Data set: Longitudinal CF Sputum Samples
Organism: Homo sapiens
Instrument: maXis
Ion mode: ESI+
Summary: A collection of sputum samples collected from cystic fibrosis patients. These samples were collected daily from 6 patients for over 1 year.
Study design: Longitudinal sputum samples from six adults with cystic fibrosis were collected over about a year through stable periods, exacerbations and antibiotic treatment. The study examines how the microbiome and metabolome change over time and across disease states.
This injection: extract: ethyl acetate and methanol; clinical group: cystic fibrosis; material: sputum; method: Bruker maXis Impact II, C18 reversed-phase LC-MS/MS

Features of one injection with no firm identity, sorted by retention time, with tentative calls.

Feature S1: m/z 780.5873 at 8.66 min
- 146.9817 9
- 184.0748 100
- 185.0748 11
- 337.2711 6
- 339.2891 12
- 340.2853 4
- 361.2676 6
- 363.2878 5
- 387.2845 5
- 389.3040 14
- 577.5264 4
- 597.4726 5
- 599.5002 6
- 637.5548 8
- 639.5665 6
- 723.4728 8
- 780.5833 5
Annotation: Best ion formula, uncertain: C45H83NO7P+.

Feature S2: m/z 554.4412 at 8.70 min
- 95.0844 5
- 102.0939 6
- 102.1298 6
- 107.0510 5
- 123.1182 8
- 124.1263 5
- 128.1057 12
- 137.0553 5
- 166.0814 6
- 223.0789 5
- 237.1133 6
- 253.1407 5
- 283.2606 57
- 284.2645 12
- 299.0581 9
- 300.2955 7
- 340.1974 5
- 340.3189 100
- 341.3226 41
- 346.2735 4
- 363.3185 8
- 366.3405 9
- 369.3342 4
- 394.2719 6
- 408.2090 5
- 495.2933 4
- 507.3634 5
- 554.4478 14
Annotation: The ion is C32H60NO6+. This scan alone may not settle the call.

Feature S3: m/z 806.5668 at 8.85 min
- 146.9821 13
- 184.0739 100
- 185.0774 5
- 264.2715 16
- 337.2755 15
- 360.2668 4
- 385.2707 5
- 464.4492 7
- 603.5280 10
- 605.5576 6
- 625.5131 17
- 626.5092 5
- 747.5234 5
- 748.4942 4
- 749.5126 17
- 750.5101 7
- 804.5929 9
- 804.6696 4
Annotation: C46H81NO8P+; most likely C46H80NO8P as [M+H]+. No structure assigned.

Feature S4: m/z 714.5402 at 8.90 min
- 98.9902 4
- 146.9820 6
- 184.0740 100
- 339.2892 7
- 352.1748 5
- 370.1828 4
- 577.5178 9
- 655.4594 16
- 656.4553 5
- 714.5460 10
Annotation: A weak lead: PC O-32:3, C40H76NO7P, [M+H]+. This scan alone may not settle the call.

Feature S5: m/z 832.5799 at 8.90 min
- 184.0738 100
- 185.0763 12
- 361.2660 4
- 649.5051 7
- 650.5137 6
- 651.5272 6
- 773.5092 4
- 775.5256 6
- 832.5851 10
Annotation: C48H83NO8P+; most likely C48H82NO8P as [M+H]+. No structure assigned. This scan alone may not settle the call.

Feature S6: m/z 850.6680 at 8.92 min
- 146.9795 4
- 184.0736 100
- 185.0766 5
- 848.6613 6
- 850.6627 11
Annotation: C50H93NO7P+; most likely C50H92NO7P as [M+H]+. No structure assigned.

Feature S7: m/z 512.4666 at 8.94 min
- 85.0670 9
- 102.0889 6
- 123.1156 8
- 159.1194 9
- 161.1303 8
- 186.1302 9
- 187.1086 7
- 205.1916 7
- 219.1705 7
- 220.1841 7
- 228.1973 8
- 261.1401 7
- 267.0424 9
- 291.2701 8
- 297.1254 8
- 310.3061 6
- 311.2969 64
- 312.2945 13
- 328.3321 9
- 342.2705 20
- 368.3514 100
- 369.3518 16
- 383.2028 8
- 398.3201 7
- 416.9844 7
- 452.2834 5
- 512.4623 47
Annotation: Best ion formula, uncertain: C31H62NO4+.

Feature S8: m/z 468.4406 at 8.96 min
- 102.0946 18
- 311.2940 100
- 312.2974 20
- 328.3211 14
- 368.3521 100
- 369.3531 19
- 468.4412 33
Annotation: [M+H]+ of C29H57NO3; a weak lead is CCCCCCCCCCCCCCCCCC(=O)OCCN1C(C)(C)CC(O)CC1(C)C or something close to it.
Chance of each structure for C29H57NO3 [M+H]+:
- CCCCCCCCCCCCCCCCCC(=O)OCCN1C(C)(C)CC(O)CC1(C)C (0.63)
- none of these (0.37)

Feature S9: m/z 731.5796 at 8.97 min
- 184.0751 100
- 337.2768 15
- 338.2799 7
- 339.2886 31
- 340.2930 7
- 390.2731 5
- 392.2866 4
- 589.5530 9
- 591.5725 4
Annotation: Best ion formula, uncertain: C41H81NO7P+. The selected precursor is its M+1 isotope peak.

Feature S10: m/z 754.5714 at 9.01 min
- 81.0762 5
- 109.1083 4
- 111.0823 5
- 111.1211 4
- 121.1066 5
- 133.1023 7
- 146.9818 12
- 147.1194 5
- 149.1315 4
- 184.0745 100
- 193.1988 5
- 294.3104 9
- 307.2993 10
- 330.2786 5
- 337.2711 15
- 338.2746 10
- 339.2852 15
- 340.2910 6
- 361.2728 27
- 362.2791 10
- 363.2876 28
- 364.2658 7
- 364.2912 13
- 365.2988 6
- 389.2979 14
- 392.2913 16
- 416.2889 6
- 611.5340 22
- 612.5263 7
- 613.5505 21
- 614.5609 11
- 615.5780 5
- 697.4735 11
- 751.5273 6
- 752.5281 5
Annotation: Mass differences fit C2H8NO4P to 613.5505. Best ion formula, uncertain: C43H81NO7P+.

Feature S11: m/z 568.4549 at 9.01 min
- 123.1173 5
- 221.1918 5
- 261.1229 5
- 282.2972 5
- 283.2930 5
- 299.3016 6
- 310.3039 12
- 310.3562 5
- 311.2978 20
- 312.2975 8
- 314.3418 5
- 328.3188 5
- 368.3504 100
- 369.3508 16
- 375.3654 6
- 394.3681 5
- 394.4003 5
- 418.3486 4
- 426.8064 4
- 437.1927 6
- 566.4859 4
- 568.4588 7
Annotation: C33H62NO6+; most likely C33H61NO6 as [M+H]+. No structure assigned. This scan alone may not settle the call.
Chance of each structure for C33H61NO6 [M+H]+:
- CCCCCCCCCCCCCCCCCC(=O)OCCN1C(C)(C)CC(OC(=O)CCC(=O)O)CC1(C)C (in silico) (0.18)
- none of these (0.82)

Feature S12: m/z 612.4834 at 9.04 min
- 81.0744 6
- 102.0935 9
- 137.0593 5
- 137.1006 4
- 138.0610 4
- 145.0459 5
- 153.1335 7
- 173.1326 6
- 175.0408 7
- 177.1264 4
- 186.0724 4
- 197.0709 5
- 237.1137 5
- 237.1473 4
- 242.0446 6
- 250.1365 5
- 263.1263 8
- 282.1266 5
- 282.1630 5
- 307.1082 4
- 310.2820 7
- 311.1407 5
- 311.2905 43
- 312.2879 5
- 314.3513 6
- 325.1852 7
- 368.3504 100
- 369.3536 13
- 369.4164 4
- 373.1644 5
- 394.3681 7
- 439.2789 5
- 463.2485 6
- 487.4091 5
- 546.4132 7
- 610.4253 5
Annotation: Best ion formula, uncertain: C35H66NO7+. This scan alone may not settle the call.

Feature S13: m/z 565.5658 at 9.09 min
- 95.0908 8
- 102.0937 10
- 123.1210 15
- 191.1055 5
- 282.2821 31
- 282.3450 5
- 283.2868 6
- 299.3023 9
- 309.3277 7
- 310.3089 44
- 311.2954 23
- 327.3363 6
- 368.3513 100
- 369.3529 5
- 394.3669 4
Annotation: Likely N-[2-(hexadecanoylamino)ethyl]octadecanamide, CCCCCCCCCCCCCCCCCC(=O)NCCNC(=O)CCCCCCCCCCCCCCC or a close isomer (C36H72N2O2, [M+H]+). This scan alone may not settle the call.
Chance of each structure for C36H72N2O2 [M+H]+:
- N-[2-(hexadecanoylamino)ethyl]octadecanamide, CCCCCCCCCCCCCCCCCC(=O)NCCNC(=O)CCCCCCCCCCCCCCC (0.74)
- none of these (0.26)

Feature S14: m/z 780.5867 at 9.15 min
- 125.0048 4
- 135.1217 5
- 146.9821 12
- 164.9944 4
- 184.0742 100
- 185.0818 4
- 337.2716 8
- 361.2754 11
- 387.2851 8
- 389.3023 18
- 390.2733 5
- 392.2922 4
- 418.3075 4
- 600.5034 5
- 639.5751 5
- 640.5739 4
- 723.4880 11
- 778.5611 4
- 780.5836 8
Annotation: The ion is C45H83NO7P+. This scan alone may not settle the call.

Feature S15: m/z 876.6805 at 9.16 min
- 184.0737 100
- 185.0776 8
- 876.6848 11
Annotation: C52H95NO7P+; most likely C52H94NO7P as [M+H]+. No structure assigned.

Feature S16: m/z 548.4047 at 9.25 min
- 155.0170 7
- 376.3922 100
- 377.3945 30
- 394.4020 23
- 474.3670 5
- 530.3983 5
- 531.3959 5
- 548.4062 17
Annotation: Likely the lipid LPE O-24:2 (C29H58NO6P, [M+H]+).
